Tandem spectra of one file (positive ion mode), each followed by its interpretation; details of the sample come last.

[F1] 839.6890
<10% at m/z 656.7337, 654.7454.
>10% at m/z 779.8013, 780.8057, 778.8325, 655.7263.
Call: Composition C47H95N2NaO6P+; not identified further. What was isolated is the M+2 isotope of that ion. Elutes at 24.5 min.

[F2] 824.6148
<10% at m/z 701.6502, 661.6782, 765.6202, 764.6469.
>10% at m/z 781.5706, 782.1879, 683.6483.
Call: Likely formula C45H88NO8P ([M+Na]+, ion C45H88NNaO8P+). Likely class: Glycerophospholipids. This scan alone may not settle the call. Confidence 0.90. Elutes at 24.5 min.
Peaks:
683.6483: C43H88O3P+
781.5706: C43H83NaO8P+ loss of C2H5N

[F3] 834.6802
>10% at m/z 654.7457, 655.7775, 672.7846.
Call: Composition C48H93NNaO8+; not identified further. Another ion of the same compound would help confirm this. Elutes at 24.6 min.

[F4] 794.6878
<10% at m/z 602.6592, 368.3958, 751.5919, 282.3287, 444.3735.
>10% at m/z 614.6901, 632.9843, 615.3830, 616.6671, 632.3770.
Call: Composition C48H92NO7+; not identified further. This scan alone may not settle the call. Much of the strong signal is not assigned to this ion. Elutes at 24.6 min.

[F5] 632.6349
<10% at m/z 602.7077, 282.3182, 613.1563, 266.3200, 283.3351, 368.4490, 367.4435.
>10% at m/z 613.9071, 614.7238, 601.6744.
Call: Composition C42H82NO2+; not identified further. This scan alone may not settle the call. Much of the strong signal is not assigned to this ion. Elutes at 24.6 min.

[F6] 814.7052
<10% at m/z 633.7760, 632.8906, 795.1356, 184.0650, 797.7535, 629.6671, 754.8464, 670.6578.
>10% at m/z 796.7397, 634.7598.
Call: Composition C48H94NO8+; not identified further. What was isolated is the M+2 isotope of that ion. Elutes at 24.6 min.

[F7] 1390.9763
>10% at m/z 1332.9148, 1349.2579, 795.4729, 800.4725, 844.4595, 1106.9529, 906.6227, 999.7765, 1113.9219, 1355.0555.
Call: Best ion formula, uncertain: C75H142NO17P2+. Elutes at 24.7 min.

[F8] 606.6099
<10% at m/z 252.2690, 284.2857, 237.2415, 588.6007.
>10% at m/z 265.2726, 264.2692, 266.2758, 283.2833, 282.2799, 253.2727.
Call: Best ion formula, uncertain: C40H78NO2+. What was isolated is the M+2 isotope of that ion. Elutes at 24.7 min.

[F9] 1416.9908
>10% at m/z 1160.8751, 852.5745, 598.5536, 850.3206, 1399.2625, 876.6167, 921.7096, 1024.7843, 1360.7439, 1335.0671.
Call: Best ion formula, uncertain: C77H144NO17P2+. Elutes at 24.7 min.

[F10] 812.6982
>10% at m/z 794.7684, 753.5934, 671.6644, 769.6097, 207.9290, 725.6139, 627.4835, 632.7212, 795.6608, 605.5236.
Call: Best ion formula, uncertain: C48H94NO8+. This scan alone may not settle the call. Much of the strong signal is not assigned to this ion. Elutes at 24.7 min.

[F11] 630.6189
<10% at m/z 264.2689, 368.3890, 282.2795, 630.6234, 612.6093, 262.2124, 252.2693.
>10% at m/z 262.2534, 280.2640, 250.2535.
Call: Tentatively the lipid Cer 42:2;O2 (C42H81NO3, [M+H-H2O]+). Confidence 0.65. Elutes at 24.8 min.
Peaks:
250.2535: C17H32N+
262.2534: C18H32N+
264.2689: C18H34N+
280.2640: C18H34NO+
630.6234: C42H80NO2+ precursor

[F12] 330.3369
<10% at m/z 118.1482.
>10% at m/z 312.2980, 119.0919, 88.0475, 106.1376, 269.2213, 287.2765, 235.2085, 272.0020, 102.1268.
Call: Best ion formula, uncertain: C20H44NO2+. Much of the strong signal is not assigned to this ion. Elutes at 24.8 min.

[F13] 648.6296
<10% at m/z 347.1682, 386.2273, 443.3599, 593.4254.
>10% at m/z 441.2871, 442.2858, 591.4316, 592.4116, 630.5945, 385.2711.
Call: Composition C42H82NO3+; not identified further. This scan alone may not settle the call. Much of the strong signal is not assigned to this ion. Elutes at 24.8 min.

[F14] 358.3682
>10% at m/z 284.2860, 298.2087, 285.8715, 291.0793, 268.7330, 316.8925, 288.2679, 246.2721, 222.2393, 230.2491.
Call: Composition C22H48NO2+; not identified further. Much of the strong signal is not assigned to this ion. Elutes at 24.8 min.

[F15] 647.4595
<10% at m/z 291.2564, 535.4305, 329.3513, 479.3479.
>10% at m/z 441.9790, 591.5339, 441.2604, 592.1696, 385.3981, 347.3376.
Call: Composition C42H64O3P+; not identified further. This scan alone may not settle the call. Much of the strong signal is not assigned to this ion. Elutes at 24.8 min.

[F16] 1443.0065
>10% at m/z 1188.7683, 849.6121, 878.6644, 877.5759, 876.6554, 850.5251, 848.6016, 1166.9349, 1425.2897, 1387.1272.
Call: Best ion formula, uncertain: C79H146NO17P2+. Elutes at 24.9 min.

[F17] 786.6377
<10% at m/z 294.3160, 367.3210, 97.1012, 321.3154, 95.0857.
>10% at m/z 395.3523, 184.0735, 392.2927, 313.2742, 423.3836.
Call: Tentatively the lipid PE O-40:2 (C45H88NO7P, [M+H]+). Confidence 0.55. Elutes at 24.9 min.
Peaks:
97.1012: C7H13+
184.0735: C5H15NO4P+
294.3160: C20H40N+
313.2742: C19H37O3+
321.3154: C22H41O+
367.3210: C23H43O3+
392.2927: C20H43NO4P+
395.3523: C25H47O3+
423.3836: C27H51O3+

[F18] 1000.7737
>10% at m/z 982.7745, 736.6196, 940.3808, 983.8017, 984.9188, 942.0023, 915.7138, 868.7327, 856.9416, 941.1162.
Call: Best ion formula, uncertain: C60H107NO8P+. Elutes at 25.0 min.

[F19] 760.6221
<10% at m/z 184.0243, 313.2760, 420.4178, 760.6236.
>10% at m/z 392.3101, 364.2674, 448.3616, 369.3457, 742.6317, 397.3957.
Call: Best ion formula, uncertain: C43H87NO7P+. This scan alone may not settle the call. Elutes at 25.0 min.

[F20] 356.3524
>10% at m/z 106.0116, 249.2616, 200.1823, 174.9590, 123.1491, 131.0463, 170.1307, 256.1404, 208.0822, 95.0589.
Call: Best ion formula, uncertain: C22H46NO2+. Much of the strong signal is not assigned to this ion. Elutes at 25.0 min.

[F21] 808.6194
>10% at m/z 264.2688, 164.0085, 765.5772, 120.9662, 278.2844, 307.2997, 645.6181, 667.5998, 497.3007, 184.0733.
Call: Best ion formula, uncertain: C47H87NO7P+. This scan alone may not settle the call. Confidence 0.75. Elutes at 25.0 min.
Peaks:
184.0733: C5H15NO4P+
264.2688: C18H34N+
278.2844: C19H36N+
307.2997: C21H39O+
645.6181: C43H81O3+
765.5772: C45H82O7P+ loss of C2H5N

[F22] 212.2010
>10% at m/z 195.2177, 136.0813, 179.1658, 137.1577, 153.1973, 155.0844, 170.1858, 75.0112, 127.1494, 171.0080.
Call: Best ion formula, uncertain: C13H26NO+. Much of the strong signal is not assigned to this ion. Elutes at 25.0 min.

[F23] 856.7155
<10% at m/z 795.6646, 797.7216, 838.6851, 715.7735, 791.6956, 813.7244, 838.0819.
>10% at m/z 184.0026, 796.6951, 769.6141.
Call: Best ion formula, uncertain: C50H99NO7P+. This scan alone may not settle the call. Elutes at 25.0 min.

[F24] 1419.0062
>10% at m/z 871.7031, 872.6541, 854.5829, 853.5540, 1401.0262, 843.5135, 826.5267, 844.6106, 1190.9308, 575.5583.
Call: Best ion formula, uncertain: C77H146NO17P2+. Much of the strong signal is not assigned to this ion. Elutes at 25.1 min.

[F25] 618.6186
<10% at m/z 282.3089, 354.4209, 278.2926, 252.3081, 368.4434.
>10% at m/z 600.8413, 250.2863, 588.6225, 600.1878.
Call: Best ion formula, uncertain: C41H80NO2+. This scan alone may not settle the call. Much of the strong signal is not assigned to this ion. Elutes at 25.1 min.

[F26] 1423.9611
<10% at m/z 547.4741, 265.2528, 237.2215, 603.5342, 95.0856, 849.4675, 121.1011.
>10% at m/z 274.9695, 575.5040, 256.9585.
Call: Tentatively the lipid CL 68:4 (C77H142O17P2, [M+Na]+). Confidence 0.53. Elutes at 25.1 min.
Peaks:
95.0856: C7H11+
121.1011: C9H13+
237.2215: C16H29O+
256.9585: C3H8NaO8P2+
265.2528: C18H33O+
274.9695: C3H10NaO9P2+

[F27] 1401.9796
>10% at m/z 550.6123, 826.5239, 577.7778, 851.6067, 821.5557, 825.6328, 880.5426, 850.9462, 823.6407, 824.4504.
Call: Best ion formula, uncertain: C77H143O17P2+. Another ion of the same compound would help confirm this. Much of the strong signal is not assigned to this ion. Elutes at 25.1 min.

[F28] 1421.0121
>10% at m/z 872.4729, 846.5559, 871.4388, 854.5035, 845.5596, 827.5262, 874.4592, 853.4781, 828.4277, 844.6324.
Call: Best ion formula, uncertain: C77H146NO17P2+. What was isolated is the M+2 isotope of that ion. Elutes at 25.2 min.

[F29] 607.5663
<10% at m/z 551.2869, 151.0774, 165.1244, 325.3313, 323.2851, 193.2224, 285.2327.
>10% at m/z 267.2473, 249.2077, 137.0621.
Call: Composition C39H75O4+; not identified further. This scan alone may not settle the call. Much of the strong signal is not assigned to this ion. Elutes at 25.2 min.

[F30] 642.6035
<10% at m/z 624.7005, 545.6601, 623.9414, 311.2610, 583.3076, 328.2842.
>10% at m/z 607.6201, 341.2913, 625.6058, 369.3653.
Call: Best ion formula, uncertain: C39H80NO5+. Elutes at 25.2 min.

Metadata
Species: Homo sapiens
MS platform: LTQ Orbitrap Velos
Study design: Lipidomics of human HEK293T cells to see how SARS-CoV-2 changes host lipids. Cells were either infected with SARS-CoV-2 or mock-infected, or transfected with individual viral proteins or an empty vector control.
Time: 48 h
Material: cells
Treatment: viral protein E plasmid
Strain: HEK293T
Dataset: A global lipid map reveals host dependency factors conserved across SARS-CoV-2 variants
